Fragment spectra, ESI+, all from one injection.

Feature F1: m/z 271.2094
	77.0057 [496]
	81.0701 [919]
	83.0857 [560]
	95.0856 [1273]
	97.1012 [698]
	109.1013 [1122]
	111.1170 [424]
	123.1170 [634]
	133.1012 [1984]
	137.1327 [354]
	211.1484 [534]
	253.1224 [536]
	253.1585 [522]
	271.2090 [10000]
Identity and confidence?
C16H31OS+; most likely C16H30OS as [M+H]+. No structure assigned. A better scan would help confirm this. Eluted at 10.6 min.
Peak assignments: 77.0057 C2H5OS+ | 81.0701 C6H9+ | 83.0857 C6H11+ | 95.0856 C7H11+ | 97.1012 C7H13+ | 109.1013 C8H13+ | 111.1170 C8H15+ | 123.1170 C9H15+ | 133.1012 C10H13+ | 137.1327 C10H17+ | 271.2090 C16H31OS+ precursor

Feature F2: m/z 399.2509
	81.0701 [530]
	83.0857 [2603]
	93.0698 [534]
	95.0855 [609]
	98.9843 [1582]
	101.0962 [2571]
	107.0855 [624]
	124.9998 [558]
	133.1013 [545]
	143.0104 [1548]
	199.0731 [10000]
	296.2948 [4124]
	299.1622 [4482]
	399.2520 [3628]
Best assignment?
[M+H]+ of C18H39O7P, probably Tri(butoxyethyl)phosphate, CCCCOCCOP(=O)(OCCOCCCC)OCCOCCCC. Likely class: Organic phosphoric acids and derivatives. Eluted at 10.6 min.
Structure candidates for C18H39O7P [M+H]+, most likely first: Tri(butoxyethyl)phosphate, CCCCOCCOP(=O)(OCCOCCCC)OCCOCCCC, p=89% | not listed, p=11%
Peak assignments: 81.0701 C6H9+ | 83.0857 C6H11+ | 93.0698 C7H9+ | 95.0855 C7H11+ | 98.9843 H4O4P+ | 101.0962 C6H13O+ | 107.0855 C8H11+ | 124.9998 C2H6O4P+ | 133.1013 C10H13+ | 143.0104 C2H8O5P+ | 199.0731 C6H16O5P+ | 299.1622 C12H28O6P+ | 399.2520 C18H40O7P+ precursor

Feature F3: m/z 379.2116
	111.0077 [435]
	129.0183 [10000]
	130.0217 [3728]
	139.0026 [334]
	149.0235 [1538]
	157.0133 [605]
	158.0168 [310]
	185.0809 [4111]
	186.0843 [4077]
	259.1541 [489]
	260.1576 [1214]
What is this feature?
Ion formula probably C21H31O6+. This ion alone may not settle the call. Eluted at 10.6 min.
Peak assignments: 111.0077 C5H3O3+ | 129.0183 C5H5O4+ | 149.0235 C8H5O3+ | 157.0133 C6H5O5+ | 185.0809 C9H13O4+ | 259.1541 C13H23O5+

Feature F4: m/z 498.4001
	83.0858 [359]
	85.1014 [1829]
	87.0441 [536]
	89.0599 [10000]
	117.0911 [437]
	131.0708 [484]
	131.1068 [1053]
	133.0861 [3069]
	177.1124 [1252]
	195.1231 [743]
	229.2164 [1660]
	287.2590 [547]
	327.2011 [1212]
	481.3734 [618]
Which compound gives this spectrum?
[M+NH4]+ of C25H52O8; a weak lead is CCCCCCCCCCCOCCOCCOCCOCCOCCOCCOCCO or something close to it. Likely class: Organooxygen compounds. Eluted at 10.6 min.
Peak assignments: 85.1014 C6H13+ | 87.0441 C4H7O2+ | 89.0599 C4H9O2+ | 117.0911 C6H13O2+ | 131.0708 C6H11O3+ | 131.1068 C7H15O2+ | 133.0861 C6H13O3+ | 177.1124 C8H17O4+ | 195.1231 C8H19O5+ | 229.2164 C14H29O2+ | 327.2011 C14H31O8+ | 481.3734 C25H53O8+

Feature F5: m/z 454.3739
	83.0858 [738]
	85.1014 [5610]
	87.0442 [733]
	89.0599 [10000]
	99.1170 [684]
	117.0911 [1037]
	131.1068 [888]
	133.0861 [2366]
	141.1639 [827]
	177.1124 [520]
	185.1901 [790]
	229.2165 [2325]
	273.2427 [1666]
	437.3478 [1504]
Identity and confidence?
[M+NH4]+ of C23H48O7; a weak lead is CCCCCCCCCCCOCCOCCOCCOCCOCCOCCO or something close to it. Likely class: Organooxygen compounds. Eluted at 10.6 min.
Peak assignments: 83.0858 C6H11+ | 85.1014 C6H13+ | 87.0442 C4H7O2+ | 89.0599 C4H9O2+ | 99.1170 C7H15+ | 117.0911 C6H13O2+ | 131.1068 C7H15O2+ | 133.0861 C6H13O3+ | 141.1639 C10H21+ | 177.1124 C8H17O4+ | 185.1901 C12H25O+ | 229.2165 C14H29O2+ | 437.3478 C23H49O7+

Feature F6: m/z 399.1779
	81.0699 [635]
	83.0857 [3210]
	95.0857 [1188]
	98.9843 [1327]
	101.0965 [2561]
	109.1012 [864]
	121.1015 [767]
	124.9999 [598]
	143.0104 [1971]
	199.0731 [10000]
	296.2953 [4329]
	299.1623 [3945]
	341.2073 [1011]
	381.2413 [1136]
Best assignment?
By mass alone: 121.1015 C9H13+, 109.1012 C8H13+, 101.0965 C6H13O+, 95.0857 C7H11+, 83.0857 C6H11+, 81.0699 C6H9+. Eluted at 10.6 min.

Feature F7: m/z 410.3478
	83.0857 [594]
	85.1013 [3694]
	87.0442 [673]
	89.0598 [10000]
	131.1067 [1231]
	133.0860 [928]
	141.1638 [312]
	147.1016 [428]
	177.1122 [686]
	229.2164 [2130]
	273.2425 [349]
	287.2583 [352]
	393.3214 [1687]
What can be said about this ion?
[M+NH4]+ of C21H44O6; a weak lead is 2-[2-[2-[2-(2-undecoxyethoxy)ethoxy]ethoxy]ethoxy]ethanol, CCCCCCCCCCCOCCOCCOCCOCCOCCO or something close to it. Likely class: Organooxygen compounds. Eluted at 10.6 min.
Peak assignments: 83.0857 C6H11+ | 85.1013 C6H13+ | 87.0442 C4H7O2+ | 131.1067 C7H15O2+ | 147.1016 C7H15O3+ | 393.3214 C21H45O6+

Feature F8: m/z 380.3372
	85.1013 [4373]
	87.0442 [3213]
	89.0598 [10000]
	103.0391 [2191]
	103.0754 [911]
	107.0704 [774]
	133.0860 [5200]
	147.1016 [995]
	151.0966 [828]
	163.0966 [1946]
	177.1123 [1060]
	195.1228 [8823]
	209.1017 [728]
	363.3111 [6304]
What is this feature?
[M+NH4]+ of C20H42O5; probably 3,6,9,12-Tetraoxatetracosan-1-ol, CCCCCCCCCCCCOCCOCCOCCOCCO or a near isomer. Likely class: Organooxygen compounds. Eluted at 10.7 min.
Structure candidates for C20H42O5 [M+NH4]+, most likely first: 3,6,9,12-Tetraoxatetracosan-1-ol, CCCCCCCCCCCCOCCOCCOCCOCCO, p=80% | 2-[2-[2-[2-(3-methylundecoxy)ethoxy]ethoxy]ethoxy]ethanol, CCCCCCCCC(C)CCOCCOCCOCCOCCO, p=6% | not listed, p=14%
Peak assignments: 85.1013 C6H13+ | 87.0442 C4H7O2+ | 103.0391 C4H7O3+ | 103.0754 C5H11O2+ | 107.0704 C4H11O3+ | 147.1016 C7H15O3+ | 151.0966 C6H15O4+ | 163.0966 C7H15O4+ | 195.1228 C8H19O5+ | 363.3111 C20H43O5+

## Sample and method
Source given for the study: environmental samples
Acquired on: Q Exactive
Study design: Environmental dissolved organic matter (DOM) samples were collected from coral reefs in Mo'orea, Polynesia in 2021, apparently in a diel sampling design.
Material: reef water dissolved organic matter
Setting: coral reef
Dataset: Moorea2021 Diel PearlJam Recharge
Repository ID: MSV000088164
